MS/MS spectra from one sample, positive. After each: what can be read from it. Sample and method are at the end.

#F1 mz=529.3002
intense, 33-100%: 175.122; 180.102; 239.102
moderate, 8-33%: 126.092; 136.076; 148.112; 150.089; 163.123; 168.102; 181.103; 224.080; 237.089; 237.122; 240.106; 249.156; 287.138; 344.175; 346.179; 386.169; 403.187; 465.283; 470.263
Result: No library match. No confident formula. Precursor loses CH2O2 + H2O to 465.283. Fragments with one fitting formula: 163.123 C10H15N2+, 148.112 C10H14N+, 126.092 C7H12NO+. Retention 322 s.

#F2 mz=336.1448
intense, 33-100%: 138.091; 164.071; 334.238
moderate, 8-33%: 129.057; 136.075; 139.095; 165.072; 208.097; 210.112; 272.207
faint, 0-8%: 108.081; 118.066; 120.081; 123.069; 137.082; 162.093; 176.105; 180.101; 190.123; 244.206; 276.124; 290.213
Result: Tentative composition C17H22NO6+. This scan alone may not settle the call. (p = 0.85). Retention 331 s.
Peak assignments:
  210.112 C11H16NO3+
  208.097 C11H14NO3+
  190.123 C12H16NO+
  180.101 C10H14NO2+
  164.071 C9H10NO2+
  138.091 C8H12NO+
  136.075 C8H10NO+
  129.057 C9H7N+•
  120.081 C8H10N+
  108.081 C7H10N+

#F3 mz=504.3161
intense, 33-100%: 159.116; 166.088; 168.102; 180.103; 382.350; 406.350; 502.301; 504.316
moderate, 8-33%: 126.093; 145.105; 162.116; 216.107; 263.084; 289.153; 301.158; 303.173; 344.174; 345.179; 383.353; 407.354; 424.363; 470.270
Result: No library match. No confident formula. Fragments with one fitting formula: 159.116 C12H15+. Retention 352 s.

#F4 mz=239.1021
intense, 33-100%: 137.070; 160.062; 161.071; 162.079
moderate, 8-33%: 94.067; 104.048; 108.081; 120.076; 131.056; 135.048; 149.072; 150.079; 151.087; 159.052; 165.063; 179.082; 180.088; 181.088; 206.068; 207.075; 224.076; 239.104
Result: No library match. No confident formula. Precursor loses CH4O to 207.075, C2H4O2 to 179.082. Fragments with one fitting formula: 160.062 C7H6N5+, 137.070 C7H9N2O+. Retention 316 s.

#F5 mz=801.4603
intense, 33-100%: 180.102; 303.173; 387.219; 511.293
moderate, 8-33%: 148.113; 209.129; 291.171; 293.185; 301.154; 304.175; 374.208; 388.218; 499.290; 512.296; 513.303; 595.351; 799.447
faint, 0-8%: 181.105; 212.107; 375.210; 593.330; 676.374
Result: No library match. No confident formula. Retention 384 s.

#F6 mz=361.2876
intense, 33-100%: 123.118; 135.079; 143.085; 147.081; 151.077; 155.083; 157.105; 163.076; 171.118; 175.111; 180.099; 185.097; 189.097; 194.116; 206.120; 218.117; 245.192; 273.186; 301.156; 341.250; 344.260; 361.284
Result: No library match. No confident formula. Precursor loses NH3 to 344.260. Fragments with one fitting formula: 143.085 C11H11+. Retention 392 s.

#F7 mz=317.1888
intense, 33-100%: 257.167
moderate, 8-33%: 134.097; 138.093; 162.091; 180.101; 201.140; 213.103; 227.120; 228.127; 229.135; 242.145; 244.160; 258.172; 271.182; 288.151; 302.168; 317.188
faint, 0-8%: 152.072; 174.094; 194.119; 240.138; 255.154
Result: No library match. No confident formula. Precursor loses C2H4O2 to 257.167. Retention 406 s.

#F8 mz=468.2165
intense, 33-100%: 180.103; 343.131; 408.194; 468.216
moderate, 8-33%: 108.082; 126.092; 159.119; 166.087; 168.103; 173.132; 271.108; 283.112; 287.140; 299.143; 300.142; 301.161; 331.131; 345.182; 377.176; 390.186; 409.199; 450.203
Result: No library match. No confident formula. Precursor loses C2H4O2 to 408.194. Fragments with one fitting formula: 173.132 C13H17+. Retention 381 s.

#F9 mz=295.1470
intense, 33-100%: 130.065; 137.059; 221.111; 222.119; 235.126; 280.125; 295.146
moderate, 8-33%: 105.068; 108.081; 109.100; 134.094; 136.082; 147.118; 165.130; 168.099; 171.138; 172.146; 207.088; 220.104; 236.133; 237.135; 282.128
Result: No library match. No confident formula. Precursor loses C2H4O2 to 235.126. Fragments with one fitting formula: 130.065 C9H8N+, 108.081 C7H10N+. Often a marker: 130.065 (indole methylene); isomers are possible. Retention 412 s.

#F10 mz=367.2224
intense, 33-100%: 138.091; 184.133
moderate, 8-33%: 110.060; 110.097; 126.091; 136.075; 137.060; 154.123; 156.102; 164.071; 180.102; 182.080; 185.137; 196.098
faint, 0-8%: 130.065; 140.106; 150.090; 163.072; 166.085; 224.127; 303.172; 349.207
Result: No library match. Tentative formulas, best first: C19H31N2O5+ 0.37. Fragments with one fitting formula: 138.091 C8H12NO+, 137.060 C8H9O2+, 130.065 C9H8N+, 126.091 C7H12NO+, 110.060 C6H8NO+. Retention 305 s.

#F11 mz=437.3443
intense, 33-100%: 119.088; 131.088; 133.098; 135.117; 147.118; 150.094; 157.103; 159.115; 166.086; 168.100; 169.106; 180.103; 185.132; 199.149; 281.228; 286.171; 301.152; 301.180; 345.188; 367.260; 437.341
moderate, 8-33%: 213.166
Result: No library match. No confident formula. Fragments with one fitting formula: 135.117 C10H15+. Retention 396 s.

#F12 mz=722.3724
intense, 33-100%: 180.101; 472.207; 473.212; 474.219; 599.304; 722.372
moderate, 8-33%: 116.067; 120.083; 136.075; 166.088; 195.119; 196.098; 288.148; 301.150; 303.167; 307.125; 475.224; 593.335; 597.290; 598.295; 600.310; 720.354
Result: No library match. No confident formula. Fragments with one fitting formula: 136.075 C8H10NO+. Retention 313 s.

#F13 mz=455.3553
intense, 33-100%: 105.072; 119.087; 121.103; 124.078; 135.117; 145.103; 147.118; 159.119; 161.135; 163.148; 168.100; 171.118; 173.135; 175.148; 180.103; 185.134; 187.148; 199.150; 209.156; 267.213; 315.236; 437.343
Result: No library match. No confident formula. Fragments with one fitting formula: 163.148 C12H19+, 135.117 C10H15+. Retention 399 s.

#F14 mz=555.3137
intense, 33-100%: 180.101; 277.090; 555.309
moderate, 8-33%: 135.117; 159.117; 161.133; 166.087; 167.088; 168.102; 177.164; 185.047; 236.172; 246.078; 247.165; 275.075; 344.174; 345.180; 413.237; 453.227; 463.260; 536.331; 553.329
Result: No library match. No confident formula. Fragments with one fitting formula: 168.102 C9H14NO2+, 159.117 C12H15+, 135.117 C10H15+. Retention 427 s.

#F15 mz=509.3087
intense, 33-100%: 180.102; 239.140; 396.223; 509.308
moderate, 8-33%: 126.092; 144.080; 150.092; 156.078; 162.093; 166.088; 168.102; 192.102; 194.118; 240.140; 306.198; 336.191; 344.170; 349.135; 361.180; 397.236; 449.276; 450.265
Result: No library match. No confident formula. Fragments with one fitting formula: 144.080 C10H10N+. Retention 332 s.

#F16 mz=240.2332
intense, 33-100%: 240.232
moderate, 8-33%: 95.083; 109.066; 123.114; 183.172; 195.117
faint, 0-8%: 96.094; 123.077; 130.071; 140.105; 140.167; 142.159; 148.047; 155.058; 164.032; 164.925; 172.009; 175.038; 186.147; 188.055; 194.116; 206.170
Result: Tentative composition C15H30NO+. This scan alone may not settle the call. Retention 421 s.

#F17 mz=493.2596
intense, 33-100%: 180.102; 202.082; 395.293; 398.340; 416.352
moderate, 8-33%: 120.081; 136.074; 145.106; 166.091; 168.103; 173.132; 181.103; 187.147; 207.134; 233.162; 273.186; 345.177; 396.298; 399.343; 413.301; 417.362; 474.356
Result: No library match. No confident formula. Fragments with one fitting formula: 173.132 C13H17+, 120.081 C8H10N+. Often a marker: 120.081 (phenylalanine immonium); isomers are possible. Retention 321 s.

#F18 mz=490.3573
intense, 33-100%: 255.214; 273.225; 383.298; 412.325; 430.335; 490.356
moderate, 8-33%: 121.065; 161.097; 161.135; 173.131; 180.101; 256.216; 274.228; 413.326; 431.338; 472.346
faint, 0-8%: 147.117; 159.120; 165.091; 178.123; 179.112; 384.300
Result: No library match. No confident formula. Precursor loses H2O to 472.346, C2H4O2 to 430.335. Fragments with one fitting formula: 121.065 C8H9O+. Retention 407 s.

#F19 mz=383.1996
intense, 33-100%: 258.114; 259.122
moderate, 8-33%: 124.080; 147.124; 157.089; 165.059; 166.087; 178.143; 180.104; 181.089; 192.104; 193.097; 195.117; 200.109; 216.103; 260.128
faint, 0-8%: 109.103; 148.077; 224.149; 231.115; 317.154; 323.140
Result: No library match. No confident formula. Fragments with one fitting formula: 147.124 C5H15N4O+. Retention 334 s.

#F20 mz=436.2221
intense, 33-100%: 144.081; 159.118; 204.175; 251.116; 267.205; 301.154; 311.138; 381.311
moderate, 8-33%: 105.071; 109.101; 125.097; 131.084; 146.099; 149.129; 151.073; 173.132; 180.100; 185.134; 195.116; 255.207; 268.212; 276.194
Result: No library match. No confident formula. Fragments with one fitting formula: 173.132 C13H17+, 109.101 C8H13+. Retention 427 s.

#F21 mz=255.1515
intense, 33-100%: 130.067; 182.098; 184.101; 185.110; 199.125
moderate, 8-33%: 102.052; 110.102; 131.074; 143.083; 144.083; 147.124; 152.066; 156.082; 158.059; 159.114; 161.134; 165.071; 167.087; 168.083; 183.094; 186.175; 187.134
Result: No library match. No confident formula. Retention 412 s.

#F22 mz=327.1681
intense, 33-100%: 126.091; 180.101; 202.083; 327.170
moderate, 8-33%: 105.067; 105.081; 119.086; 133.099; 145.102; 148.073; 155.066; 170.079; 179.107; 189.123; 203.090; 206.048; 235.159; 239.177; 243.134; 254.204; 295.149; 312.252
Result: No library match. No confident formula. Fragments with one fitting formula: 126.091 C7H12NO+. Retention 327 s.

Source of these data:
Listed for the study as a whole: Homo sapiens, Rattus norvegicus
Instrument: maXis
Preparation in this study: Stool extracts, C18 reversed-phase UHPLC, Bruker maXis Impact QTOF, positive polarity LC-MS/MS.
Material: stool
Method: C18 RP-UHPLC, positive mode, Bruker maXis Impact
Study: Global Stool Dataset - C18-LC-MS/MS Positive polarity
